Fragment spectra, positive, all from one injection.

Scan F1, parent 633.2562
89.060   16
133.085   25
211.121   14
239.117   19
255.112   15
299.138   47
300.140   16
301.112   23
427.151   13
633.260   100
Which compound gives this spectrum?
Fragments with one fitting formula: 89.060 C4H9O2+. Possible markers: 89.060 (polyethylene glycol unit). No formula scored well. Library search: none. Retention 4.7 min.

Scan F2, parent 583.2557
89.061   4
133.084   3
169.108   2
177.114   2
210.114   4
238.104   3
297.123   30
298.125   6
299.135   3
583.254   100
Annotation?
Tentative composition C33H35N4O6+. Retention 4.7 min.
Assigned peaks: 583.254 = C33H35N4O6+ precursor; 238.104 = C12H16NO4+; 169.108 = C7H13N4O+

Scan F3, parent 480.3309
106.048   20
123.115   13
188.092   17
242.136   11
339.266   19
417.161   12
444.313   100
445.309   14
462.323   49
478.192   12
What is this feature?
Tentative composition C27H46NO6+. Class: Steroids and steroid derivatives. Retention 4.7 min.
Assigned peaks: 444.313 = C27H42NO4+ (loss of 2 H2O); 339.266 = C24H35O+; 242.136 = C12H20NO4+; 188.092 = C8H14NO4+; 123.115 = C9H15+; 106.048 = C3H8NO3+

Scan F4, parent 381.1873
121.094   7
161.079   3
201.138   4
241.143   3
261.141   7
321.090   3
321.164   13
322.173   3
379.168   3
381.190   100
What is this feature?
Losses from the precursor: C2H4O2 to 321.164. No formula scored well. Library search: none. Retention 4.7 min.

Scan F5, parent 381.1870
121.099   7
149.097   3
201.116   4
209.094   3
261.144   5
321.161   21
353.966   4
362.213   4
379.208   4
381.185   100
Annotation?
The ion is C18H30NaO7+. This scan alone may not settle the call. Retention 4.8 min.

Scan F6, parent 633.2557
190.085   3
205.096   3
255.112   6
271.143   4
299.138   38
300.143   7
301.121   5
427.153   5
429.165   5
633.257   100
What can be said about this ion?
Tentative composition C33H37N4O9+. This spectrum alone may not be enough to confirm it. Retention 4.8 min.
Assigned peaks: 633.257 = C33H37N4O9+ precursor; 271.143 = C16H19N2O2+; 205.096 = C11H13N2O2+; 190.085 = C11H12NO2+

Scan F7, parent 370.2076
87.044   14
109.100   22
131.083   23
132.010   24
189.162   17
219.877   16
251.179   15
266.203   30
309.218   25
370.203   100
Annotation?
Likely formula C19H31NO4S ([M+H]+, ion C19H32NO4S+). This scan alone may not settle the call. Retention 4.8 min.
Assigned peaks: 370.203 = C19H32NO4S+ precursor; 251.179 = C16H27S+; 189.162 = C14H21+; 132.010 = C4H6NO2S+; 131.083 = C10H11+; 109.100 = C8H13+; 87.044 = C4H7O2+

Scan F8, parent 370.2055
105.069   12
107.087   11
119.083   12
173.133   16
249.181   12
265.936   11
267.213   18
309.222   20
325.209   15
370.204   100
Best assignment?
Likely formula C19H31NO4S ([M+H]+, ion C19H32NO4S+). This scan alone may not settle the call. Retention 4.8 min.
Assigned peaks: 370.204 = C19H32NO4S+ precursor; 267.213 = C17H31S+; 249.181 = C16H25O2+; 173.133 = C10H21S+; 119.083 = C9H11+; 105.069 = C8H9+

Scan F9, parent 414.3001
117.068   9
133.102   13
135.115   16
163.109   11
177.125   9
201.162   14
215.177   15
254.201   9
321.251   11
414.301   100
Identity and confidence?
The ion is C26H40NO3+. This scan alone may not settle the call. Retention 4.8 min.

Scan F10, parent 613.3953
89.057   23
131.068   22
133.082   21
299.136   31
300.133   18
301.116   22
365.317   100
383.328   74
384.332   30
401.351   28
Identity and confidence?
The ion is C33H57O10+. This scan alone may not settle the call. Retention 4.8 min.

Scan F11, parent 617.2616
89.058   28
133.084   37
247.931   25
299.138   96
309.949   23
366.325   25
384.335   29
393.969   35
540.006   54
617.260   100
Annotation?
Tentative composition C33H37N4O8+. This scan alone may not settle the call. Some main peaks are unassigned, so the spectrum may be mixed. Retention 4.9 min.

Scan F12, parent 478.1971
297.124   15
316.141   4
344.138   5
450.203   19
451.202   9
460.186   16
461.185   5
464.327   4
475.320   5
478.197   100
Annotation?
Losses from the precursor: H2O to 460.186, CO to 450.203, C6H10O5 to 316.141. Tentative formulas, best first: C26H28N3O6+, score 0.18. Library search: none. Retention 4.9 min.

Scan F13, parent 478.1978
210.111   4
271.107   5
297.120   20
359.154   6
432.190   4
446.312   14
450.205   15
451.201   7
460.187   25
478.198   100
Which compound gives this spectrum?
Losses from the precursor: H2O to 460.187, CH2O2 to 432.190. Tentative formulas, best first: C23H32N3O6S+, score 0.10. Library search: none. Retention 4.9 min.

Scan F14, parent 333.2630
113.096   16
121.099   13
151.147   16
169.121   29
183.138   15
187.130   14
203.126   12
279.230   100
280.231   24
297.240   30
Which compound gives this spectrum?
The ion is C18H37O5+. This scan alone may not settle the call. Retention 4.9 min.
Assigned peaks: 297.240 = C18H33O3+ (loss of 2 H2O); 279.230 = C18H31O2+ (loss of 3 H2O); 203.126 = C10H19O4+; 187.130 = C10H19O3+; 183.138 = C11H19O2+; 169.121 = C10H17O2+; 151.147 = C11H19+; 121.099 = C9H13+; 113.096 = C7H13O+

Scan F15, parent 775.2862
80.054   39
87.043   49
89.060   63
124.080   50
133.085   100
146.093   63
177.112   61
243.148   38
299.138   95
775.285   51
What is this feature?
Fragments with one fitting formula: 89.060 C4H9O2+, 87.043 C4H7O2+. Possible markers: 89.060 (polyethylene glycol unit). No formula scored well. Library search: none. Retention 4.9 min.

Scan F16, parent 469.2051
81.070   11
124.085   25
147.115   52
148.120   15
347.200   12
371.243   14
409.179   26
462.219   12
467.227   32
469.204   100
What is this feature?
Tentative composition C21H34NaO10+. This scan alone may not settle the call. Retention 5.0 min.

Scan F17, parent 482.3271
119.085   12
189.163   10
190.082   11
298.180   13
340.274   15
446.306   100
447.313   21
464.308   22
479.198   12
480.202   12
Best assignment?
Tentative composition C27H48NO4S+. This spectrum alone may not be enough to confirm it. Retention 5.0 min.
Assigned peaks: 446.306 = C27H44NO2S+ (loss of 2 H2O); 298.180 = C16H28NO2S+; 189.163 = C14H21+; 119.085 = C9H11+
Possible structures for C27H47NO4S [M+H]+ (probability): CSCCNC(=O)CCC(C)C1CCC2C3C(O)C(O)C4CC(O)CCC4(C)C3CCC12C, p=0.31; CSCCNC(=O)CCC(C)C1CCC2C3C(O)CC4CC(O)CCC4(C)C3CC(O)C12C, p=0.11; other, p=0.58

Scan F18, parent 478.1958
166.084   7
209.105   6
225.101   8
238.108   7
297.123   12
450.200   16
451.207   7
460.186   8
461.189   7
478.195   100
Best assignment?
Losses from the precursor: H2O to 460.186, CO to 450.200. Tentative formulas, best first: C24H33NO7P+, score 0.63; C26H28N3O6+, score 0.24. Top candidate: [M+H]+ of C24H32NO7P. If C24H33NO7P+: main product ions: 460.186 C24H31NO6P+, 450.200 C23H33NO6P+, 238.108 C12H16NO4+, 166.084 C9H12NO2+. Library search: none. Retention 5.0 min.

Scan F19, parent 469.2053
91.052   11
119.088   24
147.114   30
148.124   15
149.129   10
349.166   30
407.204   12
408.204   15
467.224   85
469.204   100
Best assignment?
Tentative composition C21H34NaO10+. This scan alone may not settle the call. Retention 5.0 min.

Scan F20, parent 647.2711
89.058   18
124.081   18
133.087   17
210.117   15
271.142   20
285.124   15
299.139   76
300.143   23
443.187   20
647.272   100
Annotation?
Fragments with one fitting formula: 89.058 C4H9O2+. Possible markers: 89.058 (polyethylene glycol unit). No formula scored well. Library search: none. Retention 5.0 min.

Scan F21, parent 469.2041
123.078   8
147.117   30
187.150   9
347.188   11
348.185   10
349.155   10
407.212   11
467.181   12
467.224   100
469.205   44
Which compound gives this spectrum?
Tentative composition C21H34NaO10+. This scan alone may not settle the call. Some main peaks are unassigned, so the spectrum may be mixed. Retention 5.0 min.

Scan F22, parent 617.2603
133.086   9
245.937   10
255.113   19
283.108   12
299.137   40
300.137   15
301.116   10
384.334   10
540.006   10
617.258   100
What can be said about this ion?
Likely formula C33H36N4O8 ([M+H]+, ion C33H37N4O8+). Retention 5.0 min.

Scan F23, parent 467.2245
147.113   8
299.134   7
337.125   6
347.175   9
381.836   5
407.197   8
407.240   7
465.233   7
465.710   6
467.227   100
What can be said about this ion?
Tentative composition C22H36NaO9+. This scan alone may not settle the call. Retention 5.0 min.

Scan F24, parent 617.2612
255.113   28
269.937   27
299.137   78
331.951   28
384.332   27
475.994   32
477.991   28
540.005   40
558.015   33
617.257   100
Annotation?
Tentative composition C33H37N4O8+. This scan alone may not settle the call. Some main peaks are unassigned, so the spectrum may be mixed. Retention 5.0 min.

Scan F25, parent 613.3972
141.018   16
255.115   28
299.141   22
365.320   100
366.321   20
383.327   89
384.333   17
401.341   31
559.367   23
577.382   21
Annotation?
Tentative composition C33H57O10+. This scan alone may not settle the call. Retention 5.0 min.

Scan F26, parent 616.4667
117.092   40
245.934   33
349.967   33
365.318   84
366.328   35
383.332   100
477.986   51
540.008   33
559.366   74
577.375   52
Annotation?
Tentative composition C30H66NO11+. This scan alone may not settle the call. Some main peaks are unassigned, so the spectrum may be mixed. Retention 5.0 min.

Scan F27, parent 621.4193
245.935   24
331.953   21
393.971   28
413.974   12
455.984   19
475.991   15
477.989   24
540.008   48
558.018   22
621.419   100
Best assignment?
Tentative composition C30H62NaO11+. Another ion of the same compound would help confirm this. Some main peaks are unassigned, so the spectrum may be mixed. Retention 5.1 min.

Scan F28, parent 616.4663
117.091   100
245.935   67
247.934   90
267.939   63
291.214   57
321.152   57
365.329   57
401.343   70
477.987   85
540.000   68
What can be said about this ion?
Tentative composition C30H66NO11+. This scan alone may not settle the call. Some main peaks are unassigned, so the spectrum may be mixed. Retention 5.1 min.

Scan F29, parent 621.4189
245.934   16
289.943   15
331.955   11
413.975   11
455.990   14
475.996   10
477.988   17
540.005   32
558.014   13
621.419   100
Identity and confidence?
Tentative composition C30H62NaO11+. Another ion of the same compound would help confirm this. Some main peaks are unassigned, so the spectrum may be mixed. Retention 5.1 min.

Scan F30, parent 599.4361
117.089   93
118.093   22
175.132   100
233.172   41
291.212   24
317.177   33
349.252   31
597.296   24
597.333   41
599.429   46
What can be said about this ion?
[M+H]+ of C30H62O11; best candidate, uncertain: PPG (10), CC(O)COC(C)COC(C)COC(C)COC(C)COC(C)COC(C)COC(C)COC(C)COC(C)CO. Class: Organooxygen compounds. Retention 5.1 min.
Assigned peaks: 599.429 = C30H63O11+ precursor; 349.252 = C18H37O6+; 233.172 = C12H25O4+; 175.132 = C9H19O3+; 117.089 = C6H13O2+
Possible structures for C30H62O11 [M+H]+ (probability): PPG (10), CC(O)COC(C)COC(C)COC(C)COC(C)COC(C)COC(C)COC(C)COC(C)COC(C)CO, p=0.52; CC(O)COC(C)COC(C)COC(C)COC(C)COCC(C)OCC(C)OCC(C)OCC(C)OCC(C)O, p=0.20; other, p=0.28

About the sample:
Source: Homo sapiens
Instrument: maXis
Preparation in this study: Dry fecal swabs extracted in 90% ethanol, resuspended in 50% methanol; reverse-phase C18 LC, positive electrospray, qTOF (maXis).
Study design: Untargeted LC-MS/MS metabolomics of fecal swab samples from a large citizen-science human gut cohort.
Clinical group: unhealthy (not otherwise specified)
Extract: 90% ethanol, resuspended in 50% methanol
Material: feces
Project: AmericanGut3K dataset
Keywords: Fecal
